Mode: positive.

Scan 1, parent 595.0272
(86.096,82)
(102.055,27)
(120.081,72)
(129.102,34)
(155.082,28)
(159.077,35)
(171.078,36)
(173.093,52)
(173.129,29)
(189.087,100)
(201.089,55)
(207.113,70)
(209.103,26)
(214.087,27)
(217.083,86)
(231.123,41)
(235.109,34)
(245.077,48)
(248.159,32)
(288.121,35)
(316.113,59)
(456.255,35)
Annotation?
Small ions: 129.102 C6H13N2O+, 120.081 C8H10N+, 102.055 C4H8NO2+, 86.096 C5H12N+. RT 3.8 min.

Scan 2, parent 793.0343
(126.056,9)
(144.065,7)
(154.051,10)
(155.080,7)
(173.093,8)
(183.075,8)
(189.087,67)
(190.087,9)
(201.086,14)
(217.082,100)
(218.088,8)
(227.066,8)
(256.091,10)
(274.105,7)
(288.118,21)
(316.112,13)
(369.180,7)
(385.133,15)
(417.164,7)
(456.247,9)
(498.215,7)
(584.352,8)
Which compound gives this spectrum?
Small ions: 144.065 C6H10NO3+, 126.056 C6H8NO2+. RT 3.8 min.

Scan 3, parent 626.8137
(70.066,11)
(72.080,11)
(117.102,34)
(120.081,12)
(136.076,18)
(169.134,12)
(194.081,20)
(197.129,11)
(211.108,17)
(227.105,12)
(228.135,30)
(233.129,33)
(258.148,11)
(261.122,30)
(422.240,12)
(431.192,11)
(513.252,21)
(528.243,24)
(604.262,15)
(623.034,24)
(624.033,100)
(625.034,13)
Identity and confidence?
Small ions: 169.134 C9H17N2O+, 120.081 C8H10N+, 117.102 C5H13N2O+, 72.080 C4H10N+. RT 3.8 min.

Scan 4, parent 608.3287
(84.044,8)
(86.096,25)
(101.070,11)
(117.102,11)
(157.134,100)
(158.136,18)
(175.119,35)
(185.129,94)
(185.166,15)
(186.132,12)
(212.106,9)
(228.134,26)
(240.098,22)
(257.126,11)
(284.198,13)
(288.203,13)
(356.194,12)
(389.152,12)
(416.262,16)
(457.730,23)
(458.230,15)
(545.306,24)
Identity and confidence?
Small ions: 157.134 C8H17N2O+, 117.102 C5H13N2O+, 101.070 C4H9N2O+, 86.096 C5H12N+, 84.044 C4H6NO+. RT 3.8 min.

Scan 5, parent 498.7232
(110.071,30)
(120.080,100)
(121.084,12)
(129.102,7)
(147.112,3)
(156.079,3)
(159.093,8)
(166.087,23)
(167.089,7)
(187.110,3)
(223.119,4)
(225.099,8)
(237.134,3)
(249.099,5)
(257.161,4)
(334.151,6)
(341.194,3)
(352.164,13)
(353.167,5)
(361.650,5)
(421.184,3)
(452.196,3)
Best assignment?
Small ions: 166.087 C9H12NO2+, 129.102 C6H13N2O+, 120.080 C8H10N+, 110.071 C5H8N3+. RT 3.9 min.

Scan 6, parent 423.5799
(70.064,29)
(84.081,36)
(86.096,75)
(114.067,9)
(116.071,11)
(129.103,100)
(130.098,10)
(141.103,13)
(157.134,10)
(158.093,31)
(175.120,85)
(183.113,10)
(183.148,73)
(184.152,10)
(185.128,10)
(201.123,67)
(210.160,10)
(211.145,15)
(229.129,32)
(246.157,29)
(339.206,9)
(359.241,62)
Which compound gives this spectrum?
Small ions: 129.103 C6H13N2O+, 116.071 C5H10NO2+, 86.096 C5H12N+, 84.081 C5H10N+, 70.064 C4H8N+. RT 3.9 min.

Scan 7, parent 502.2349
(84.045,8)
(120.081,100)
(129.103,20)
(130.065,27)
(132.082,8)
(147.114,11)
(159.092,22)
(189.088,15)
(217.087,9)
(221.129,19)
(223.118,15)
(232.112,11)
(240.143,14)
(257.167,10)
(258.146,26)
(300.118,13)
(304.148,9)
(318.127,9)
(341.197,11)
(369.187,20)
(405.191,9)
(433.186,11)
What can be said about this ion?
Small ions: 159.092 C10H11N2+, 132.082 C9H10N+, 130.065 C9H8N+, 129.103 C6H13N2O+, 120.081 C8H10N+, 84.045 C4H6NO+. RT 3.9 min.

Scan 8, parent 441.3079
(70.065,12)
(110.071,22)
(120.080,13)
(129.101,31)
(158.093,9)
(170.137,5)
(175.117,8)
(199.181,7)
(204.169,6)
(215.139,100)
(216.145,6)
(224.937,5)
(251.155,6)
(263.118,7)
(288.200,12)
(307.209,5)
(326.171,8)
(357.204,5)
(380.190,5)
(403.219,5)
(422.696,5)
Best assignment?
Small ions: 110.071 C5H8N3+, 70.065 C4H8N+. RT 4.0 min.

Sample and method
Organism: Homo sapiens
MS platform: maXis
Study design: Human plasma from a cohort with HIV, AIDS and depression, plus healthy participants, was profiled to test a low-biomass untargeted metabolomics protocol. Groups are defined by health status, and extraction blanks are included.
Sample metadata: method: C18 reverse phase, positive ESI, Bruker maXis Impact HD; clinical group: HIV infection; extract: ethanol-water (9:1); material: blood plasma
Dataset: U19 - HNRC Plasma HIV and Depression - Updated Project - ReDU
